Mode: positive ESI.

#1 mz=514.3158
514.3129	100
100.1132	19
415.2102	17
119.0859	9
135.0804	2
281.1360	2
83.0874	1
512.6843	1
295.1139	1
Tentative formulas, best first: C30H44NO6+ 0.09. Low-mass fragments fit 119.0859 C9H11+, 100.1132 C6H14N+. Retention time: 0.5 min.

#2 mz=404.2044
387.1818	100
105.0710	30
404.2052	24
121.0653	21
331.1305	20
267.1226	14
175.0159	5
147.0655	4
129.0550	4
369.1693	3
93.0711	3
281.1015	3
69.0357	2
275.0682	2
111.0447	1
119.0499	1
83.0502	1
Best ion formula, uncertain: C22H30NO6+. Retention time: 0.6 min.
Candidates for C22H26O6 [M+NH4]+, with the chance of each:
Cc1ccc(C2OC3COC(c4ccc(C)cc4)OC3C(C(O)CO)O2)cc1 0.46
none of these 0.54
Annotated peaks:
105.0710 C8H9+
121.0653 C8H9O+
147.0655 C6H11O4+
267.1226 C14H19O5+
387.1818 C22H27O6+ (NH3 lost)
404.2052 C22H30NO6+ (precursor)

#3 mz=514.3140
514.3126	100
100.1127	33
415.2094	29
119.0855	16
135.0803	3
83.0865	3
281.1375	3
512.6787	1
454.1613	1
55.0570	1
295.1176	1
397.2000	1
Tentative formulas, best first: C30H44NO6+ 0.61. If C30H44NO6+: peaks explained: 415.2094 C24H31O6+, 281.1375 C15H21O5+, 135.0803 C9H11O+, 119.0855 C9H11+, 100.1127 C6H14N+, 83.0865 C6H11+. Retention time: 0.6 min.

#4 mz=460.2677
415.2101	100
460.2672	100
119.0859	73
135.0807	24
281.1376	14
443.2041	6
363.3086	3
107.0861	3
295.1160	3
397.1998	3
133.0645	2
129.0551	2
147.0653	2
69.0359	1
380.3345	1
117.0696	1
Best ion formula, uncertain: C26H38NO6+. Retention time: 0.7 min.
Annotated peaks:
119.0859 C9H11+
135.0807 C9H11O+
281.1376 C15H21O5+
415.2101 C24H31O6+ (C2H7N lost)
460.2672 C26H38NO6+ (precursor)

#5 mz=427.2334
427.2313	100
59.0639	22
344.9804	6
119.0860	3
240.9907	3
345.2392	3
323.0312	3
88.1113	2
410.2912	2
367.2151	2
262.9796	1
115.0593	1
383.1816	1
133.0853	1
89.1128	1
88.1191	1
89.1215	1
Low-mass fragments fit 119.0860 C9H11+, 88.1113 C5H14N+. Retention time: 1.0 min.

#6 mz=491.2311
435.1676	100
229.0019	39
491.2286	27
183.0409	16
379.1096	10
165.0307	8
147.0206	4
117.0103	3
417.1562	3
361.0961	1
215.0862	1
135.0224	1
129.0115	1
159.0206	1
Best ion formula, uncertain: C23H41O7P2+. Retention time: 1.8 min.
Annotated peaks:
165.0307 C5H10O4P+
229.0019 C5H11O6P2+
379.1096 C15H25O7P2+
435.1676 C19H33O7P2+ (C4H8 lost)
491.2286 C23H41O7P2+ (precursor)

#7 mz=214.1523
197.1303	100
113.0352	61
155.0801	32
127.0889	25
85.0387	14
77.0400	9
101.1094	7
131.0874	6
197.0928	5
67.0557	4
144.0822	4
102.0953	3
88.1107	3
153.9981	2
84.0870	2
Losses from the precursor: C3H9N to 155.0801. Low-mass fragments fit 85.0387 C3H5N2O+. Retention time: 2.6 min.

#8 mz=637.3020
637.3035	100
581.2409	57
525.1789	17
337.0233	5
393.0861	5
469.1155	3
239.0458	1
Best ion formula, uncertain: C33H51O8P2+. This ion alone may not settle the call. Retention time: 2.7 min.
Annotated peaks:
337.0233 C11H15O8P2+
393.0861 C15H23O8P2+
469.1155 C21H27O8P2+
525.1789 C25H35O8P2+
581.2409 C29H43O8P2+ (C4H8 lost)
637.3035 C33H51O8P2+ (precursor)

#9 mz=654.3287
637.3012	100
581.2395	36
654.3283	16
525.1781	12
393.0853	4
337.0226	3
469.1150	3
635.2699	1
Best ion formula, uncertain: C33H54NO8P2+. A better scan would help confirm this. Retention time: 2.7 min.

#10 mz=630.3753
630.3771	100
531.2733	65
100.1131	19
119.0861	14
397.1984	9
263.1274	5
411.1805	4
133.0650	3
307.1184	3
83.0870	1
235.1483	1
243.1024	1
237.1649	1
Tentative formulas, best first: C32H57NO9P+ 0.17. Low-mass fragments fit 119.0861 C9H11+, 100.1131 C6H14N+. Retention time: 2.8 min.

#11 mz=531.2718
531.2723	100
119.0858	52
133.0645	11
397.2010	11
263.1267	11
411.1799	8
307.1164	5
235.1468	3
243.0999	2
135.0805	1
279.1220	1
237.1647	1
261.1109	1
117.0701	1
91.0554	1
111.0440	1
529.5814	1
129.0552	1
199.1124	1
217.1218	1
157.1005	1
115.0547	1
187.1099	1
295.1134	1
Best ion formula, uncertain: C33H39O6+. This ion alone may not settle the call. Retention time: 2.8 min.
Annotated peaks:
119.0858 C9H11+
133.0645 C9H9O+
263.1267 C15H19O4+
307.1164 C16H19O6+
397.2010 C24H29O5+
411.1799 C24H27O6+
531.2723 C33H39O6+ (precursor)

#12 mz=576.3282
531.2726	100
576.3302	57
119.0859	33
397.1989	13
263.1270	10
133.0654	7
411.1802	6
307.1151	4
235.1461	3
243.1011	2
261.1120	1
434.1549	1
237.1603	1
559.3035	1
Tentative formulas, best first: C28H51NO9P+ 0.36. Losses from the precursor: C2H7N to 531.2726. Low-mass fragments fit 119.0859 C9H11+. Retention time: 2.8 min.

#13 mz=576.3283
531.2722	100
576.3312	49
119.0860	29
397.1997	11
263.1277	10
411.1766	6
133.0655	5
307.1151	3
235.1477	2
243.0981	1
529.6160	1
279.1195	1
Tentative formulas, best first: C28H51NO9P+ 0.16. Losses from the precursor: C2H7N to 531.2722. Low-mass fragments fit 119.0860 C9H11+. Retention time: 3.0 min.

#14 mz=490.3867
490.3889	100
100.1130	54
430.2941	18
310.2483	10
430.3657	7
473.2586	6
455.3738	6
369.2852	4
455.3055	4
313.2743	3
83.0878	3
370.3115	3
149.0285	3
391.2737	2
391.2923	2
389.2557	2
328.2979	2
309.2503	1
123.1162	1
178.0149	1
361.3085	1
Best ion formula, uncertain: C30H52NO4+. A better scan would help confirm this. Retention time: 3.1 min.
Annotated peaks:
100.1130 C6H14N+
313.2743 C19H37O3+
370.3115 C25H40NO+
455.3738 C30H49NO2+•
490.3889 C30H52NO4+ (precursor)

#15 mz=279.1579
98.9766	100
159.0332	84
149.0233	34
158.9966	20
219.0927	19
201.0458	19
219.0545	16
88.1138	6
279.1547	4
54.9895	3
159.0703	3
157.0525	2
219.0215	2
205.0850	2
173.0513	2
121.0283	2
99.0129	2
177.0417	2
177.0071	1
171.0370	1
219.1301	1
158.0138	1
Reads as calcium adduct ion (CaC10H27N2O4+). Retention time: 3.4 min.

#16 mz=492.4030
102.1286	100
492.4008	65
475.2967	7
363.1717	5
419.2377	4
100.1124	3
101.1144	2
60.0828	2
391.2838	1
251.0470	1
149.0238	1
Tentative formulas, best first: C30H54NO4+ 0.57. The first would be C30H53NO4 as [M+H]+. Low-mass fragments fit 102.1286 C6H16N+. Retention time: 3.5 min.

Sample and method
Organism: Rattus norvegicus
Sample: time: 106 week of age; treatment: untrained control; sex: Female; method: RP LC-QTOF; material: plasma; strain: low responder to training (LRT)
Data set: Metabolomics Workbench ST000759 - GNPS - Age and exercise effect on metabolomics in rats
Repository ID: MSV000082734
